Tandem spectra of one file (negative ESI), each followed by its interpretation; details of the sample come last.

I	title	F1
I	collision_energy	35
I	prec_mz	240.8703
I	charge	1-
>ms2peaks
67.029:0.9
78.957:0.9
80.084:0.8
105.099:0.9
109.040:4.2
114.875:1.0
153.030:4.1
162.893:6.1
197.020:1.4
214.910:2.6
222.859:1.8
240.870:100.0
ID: Likely inorganic or metal-containing ion. Confidence 0.80. Elutes at 703 s.

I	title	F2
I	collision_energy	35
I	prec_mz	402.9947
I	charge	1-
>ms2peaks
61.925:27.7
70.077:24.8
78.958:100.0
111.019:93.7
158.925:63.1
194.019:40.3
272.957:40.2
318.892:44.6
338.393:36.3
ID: The ion is C9H13N2O12P2-. Elutes at 700 s.

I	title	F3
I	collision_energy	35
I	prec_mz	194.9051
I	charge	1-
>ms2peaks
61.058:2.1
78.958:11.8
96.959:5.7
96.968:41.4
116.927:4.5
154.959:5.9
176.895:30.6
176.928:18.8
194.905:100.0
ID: Likely inorganic or metal-containing ion. Confidence 0.80. Elutes at 696 s.

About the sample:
Organism: Mus musculus
Acquired on: Thermo Q Exactive Orbitrap
Treatment: 13C-glucose infusion of dam for 3 hours
Material: fetal heart
Health: diabetic pregnancy (hyperglycemic)
Time: embryonic day 10
Genotype: Akita diabetic dam
Dataset: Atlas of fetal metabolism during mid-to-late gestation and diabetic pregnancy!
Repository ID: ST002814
